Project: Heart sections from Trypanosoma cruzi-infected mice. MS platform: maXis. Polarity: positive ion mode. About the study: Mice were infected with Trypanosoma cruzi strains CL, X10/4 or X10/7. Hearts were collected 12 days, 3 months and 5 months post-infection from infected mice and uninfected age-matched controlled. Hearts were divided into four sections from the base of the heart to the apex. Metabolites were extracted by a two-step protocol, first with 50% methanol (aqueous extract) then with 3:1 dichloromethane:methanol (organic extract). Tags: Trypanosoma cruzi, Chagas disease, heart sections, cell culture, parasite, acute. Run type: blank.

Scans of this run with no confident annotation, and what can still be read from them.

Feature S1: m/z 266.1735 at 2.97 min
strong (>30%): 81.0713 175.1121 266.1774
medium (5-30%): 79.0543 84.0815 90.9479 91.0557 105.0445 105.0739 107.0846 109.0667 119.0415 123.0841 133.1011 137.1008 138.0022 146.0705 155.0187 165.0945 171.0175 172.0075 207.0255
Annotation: Ion formula probably C15H24NO3+. Some main peaks are unassigned, so the spectrum may be mixed.

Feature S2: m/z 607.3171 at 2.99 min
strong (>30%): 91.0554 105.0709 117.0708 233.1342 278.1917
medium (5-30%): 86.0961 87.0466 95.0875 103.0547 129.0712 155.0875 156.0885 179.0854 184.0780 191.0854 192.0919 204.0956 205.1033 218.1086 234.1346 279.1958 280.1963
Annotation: Low-mass fragments fit 117.0708 C9H9+, 105.0709 C8H9+, 103.0547 C8H7+, 86.0961 C5H12N+. No confident formula. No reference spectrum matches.

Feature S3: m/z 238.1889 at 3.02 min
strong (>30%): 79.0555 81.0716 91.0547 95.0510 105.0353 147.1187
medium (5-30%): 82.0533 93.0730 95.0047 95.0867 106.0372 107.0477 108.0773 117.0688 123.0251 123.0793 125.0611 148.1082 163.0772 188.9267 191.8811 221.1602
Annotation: No confident formula. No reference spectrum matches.

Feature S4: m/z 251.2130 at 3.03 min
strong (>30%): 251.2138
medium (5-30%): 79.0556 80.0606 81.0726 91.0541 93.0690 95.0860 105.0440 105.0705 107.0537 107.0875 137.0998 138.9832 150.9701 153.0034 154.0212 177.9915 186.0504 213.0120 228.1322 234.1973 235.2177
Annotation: Low-mass fragments fit 105.0705 C8H9+, 95.0860 C7H11+, 79.0556 C6H7+. Formula candidates: C15H27N2O+ 0.19. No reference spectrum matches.

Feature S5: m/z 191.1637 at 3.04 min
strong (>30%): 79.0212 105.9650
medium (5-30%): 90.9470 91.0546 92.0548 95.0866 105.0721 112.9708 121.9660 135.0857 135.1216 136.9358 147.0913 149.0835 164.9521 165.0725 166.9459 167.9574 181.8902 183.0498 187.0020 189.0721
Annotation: No confident formula. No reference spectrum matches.

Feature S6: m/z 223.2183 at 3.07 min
strong (>30%): 223.2193 [precursor]
medium (5-30%): 82.0537 95.0609 [C5H7N2+] 96.0694
weak (<5%): 79.0552 [C6H7+] 81.0474 83.0570 87.0449 94.0303 95.0845 [C7H11+] 97.0745 97.9703 107.0853 [C8H11+] 108.9595 109.0784 111.0917 [C6H11N2+] 131.9753 135.0448 149.0251 151.1229 [C9H15N2+ loss of C5H12] 177.0686 209.0125
Annotation: Ion formula probably C14H27N2+.
Possible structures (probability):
- 1-decyl-3-methylimidazolium, CCCCCCCCCCn1cc[n+](C)c1 as [M]+ (7%)
- 2-undecyl-1H-imidazole, CCCCCCCCCCCc1ncc[nH]1 as [M+H]+ (3%)
- 2-undecan-3-yl-1H-imidazole, CCCCCCCCC(CC)c1ncc[nH]1 as [M+H]+ (3%)
- other (87%)

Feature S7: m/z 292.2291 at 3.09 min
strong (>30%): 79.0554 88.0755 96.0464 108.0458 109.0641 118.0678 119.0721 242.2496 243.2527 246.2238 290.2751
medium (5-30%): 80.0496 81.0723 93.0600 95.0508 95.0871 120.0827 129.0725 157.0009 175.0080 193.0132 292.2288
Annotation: Ion formula probably C18H30NO2+. Some main peaks are unassigned, so the spectrum may be mixed.

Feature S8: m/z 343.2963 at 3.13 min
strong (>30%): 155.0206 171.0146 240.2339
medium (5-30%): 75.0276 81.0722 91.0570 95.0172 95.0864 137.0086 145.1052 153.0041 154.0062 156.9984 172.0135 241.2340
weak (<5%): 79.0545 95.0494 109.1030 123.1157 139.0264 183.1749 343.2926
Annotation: Composition C19H39N2O3+; not identified further. Some main peaks are unassigned, so the spectrum may be mixed.

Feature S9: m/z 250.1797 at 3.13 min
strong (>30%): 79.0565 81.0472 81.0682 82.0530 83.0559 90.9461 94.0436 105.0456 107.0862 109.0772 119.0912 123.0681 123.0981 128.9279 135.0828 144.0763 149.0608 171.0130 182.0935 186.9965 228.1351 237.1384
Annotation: Ion formula probably C15H24NO2+. Some main peaks are unassigned, so the spectrum may be mixed.

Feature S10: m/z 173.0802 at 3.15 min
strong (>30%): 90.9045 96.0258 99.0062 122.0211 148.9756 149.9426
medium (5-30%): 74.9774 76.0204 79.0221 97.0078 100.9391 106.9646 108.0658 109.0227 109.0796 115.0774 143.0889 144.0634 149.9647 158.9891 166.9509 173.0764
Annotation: No confident formula. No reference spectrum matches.

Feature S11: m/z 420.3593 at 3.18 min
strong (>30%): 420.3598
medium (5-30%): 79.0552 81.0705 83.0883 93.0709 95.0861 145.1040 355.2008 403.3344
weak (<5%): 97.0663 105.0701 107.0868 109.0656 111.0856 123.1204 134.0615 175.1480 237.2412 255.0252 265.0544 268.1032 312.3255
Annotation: Losses from the precursor: NH3 to 403.3344. Formula candidates: C25H46N3O2+ 0.81. If right, neutral C25H45N3O2, [M+H]+. If C25H46N3O2+: peaks explained: 403.3344 C25H43N2O2+, 312.3255 C20H42NO+, 175.1480 C13H19+, 134.0615 C8H8NO+, 109.0656 C7H9O+, 107.0868 C8H11+, 105.0701 C8H9+, 97.0663 C6H9O+, 95.0861 C7H11+, 93.0709 C7H9+, 81.0705 C6H9+, 79.0552 C6H7+. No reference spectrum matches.

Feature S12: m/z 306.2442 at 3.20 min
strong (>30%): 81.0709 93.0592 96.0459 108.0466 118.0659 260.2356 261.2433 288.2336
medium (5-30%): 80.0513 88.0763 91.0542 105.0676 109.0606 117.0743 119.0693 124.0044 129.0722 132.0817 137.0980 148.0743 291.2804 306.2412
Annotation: Ion formula probably C19H32NO2+. Some main peaks are unassigned, so the spectrum may be mixed.

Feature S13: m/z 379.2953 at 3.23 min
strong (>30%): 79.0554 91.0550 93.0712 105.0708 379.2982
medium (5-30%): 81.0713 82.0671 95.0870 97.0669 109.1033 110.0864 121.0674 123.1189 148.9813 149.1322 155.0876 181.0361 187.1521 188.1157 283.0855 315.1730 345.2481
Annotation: Low-mass fragments fit 105.0708 C8H9+, 95.0870 C7H11+, 93.0712 C7H9+, 91.0550 C7H7+, 81.0713 C6H9+, 79.0554 C6H7+. Commonly read as 91.0550 (benzyl or tropylium), though other structures fit. Formula candidates: C22H39N2O3+ 0.18. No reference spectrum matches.

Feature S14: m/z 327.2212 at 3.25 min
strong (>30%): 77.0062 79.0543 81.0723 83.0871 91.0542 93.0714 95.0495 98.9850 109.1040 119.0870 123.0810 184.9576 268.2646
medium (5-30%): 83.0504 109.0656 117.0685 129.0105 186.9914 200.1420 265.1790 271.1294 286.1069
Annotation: Low-mass fragments fit 93.0714 C7H9+, 83.0871 C6H11+, 83.0504 C5H7O+. No confident formula. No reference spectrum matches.

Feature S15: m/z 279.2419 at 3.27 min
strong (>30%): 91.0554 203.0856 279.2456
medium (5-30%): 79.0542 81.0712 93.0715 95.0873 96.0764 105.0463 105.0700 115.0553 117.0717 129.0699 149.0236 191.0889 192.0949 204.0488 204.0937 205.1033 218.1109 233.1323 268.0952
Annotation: Low-mass fragments fit 93.0715 C7H9+, 81.0712 C6H9+. No confident formula. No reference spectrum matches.

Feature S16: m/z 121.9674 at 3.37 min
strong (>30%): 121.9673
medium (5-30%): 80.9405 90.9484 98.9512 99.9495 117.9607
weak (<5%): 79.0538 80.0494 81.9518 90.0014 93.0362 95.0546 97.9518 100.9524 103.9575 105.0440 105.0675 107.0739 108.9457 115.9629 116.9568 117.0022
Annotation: Likely inorganic or metal-containing ion.

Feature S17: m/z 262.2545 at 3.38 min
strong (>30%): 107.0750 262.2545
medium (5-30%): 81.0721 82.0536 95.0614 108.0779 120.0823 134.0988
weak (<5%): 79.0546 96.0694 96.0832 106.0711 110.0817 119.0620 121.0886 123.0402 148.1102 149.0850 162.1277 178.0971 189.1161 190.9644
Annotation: Low-mass fragments fit 79.0546 C6H7+. No confident formula. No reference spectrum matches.

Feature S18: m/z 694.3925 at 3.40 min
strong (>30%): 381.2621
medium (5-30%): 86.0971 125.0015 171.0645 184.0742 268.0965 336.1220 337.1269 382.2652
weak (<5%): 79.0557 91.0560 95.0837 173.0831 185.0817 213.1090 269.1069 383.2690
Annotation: Low-mass fragments fit 86.0971 C5H12N+. Formula candidates: C38H57NNaO9+ 0.10. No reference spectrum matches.

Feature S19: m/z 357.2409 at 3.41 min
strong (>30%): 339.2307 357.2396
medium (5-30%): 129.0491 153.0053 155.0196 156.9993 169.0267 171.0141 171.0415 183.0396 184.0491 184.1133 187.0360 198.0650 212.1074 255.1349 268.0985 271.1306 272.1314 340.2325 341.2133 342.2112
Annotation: Losses from the precursor: H2O to 339.2307. Formula candidates: C18H33N2O5+ 0.12. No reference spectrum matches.

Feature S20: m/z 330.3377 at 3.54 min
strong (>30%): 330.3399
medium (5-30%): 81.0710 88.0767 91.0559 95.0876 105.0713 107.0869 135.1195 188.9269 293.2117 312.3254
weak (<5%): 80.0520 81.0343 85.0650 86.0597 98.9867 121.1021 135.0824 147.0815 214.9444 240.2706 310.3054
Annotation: Ion formula probably C20H44NO2+.

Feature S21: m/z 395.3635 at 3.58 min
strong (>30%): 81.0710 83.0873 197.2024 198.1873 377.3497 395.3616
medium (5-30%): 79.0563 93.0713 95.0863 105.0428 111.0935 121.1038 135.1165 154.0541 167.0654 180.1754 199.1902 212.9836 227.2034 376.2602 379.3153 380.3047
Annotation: The ion at 198.1873 would be the monomer if this is a proton-bound dimer. Formula candidates: C24H47N2O2+ 0.88. If right, neutral C24H46N2O2, [M+H]+. If C24H47N2O2+: fragments: 377.3497 C24H45N2O+, 198.1873 C12H24NO+, 197.2024 C12H25N2+, 180.1754 C12H22N+, 135.1165 C10H15+, 95.0863 C7H11+, 93.0713 C7H9+, 83.0873 C6H11+, 81.0710 C6H9+. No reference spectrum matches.

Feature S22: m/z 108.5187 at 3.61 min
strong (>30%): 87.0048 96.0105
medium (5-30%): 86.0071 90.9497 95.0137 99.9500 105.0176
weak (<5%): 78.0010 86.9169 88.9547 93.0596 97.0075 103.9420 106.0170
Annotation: No confident formula. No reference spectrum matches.
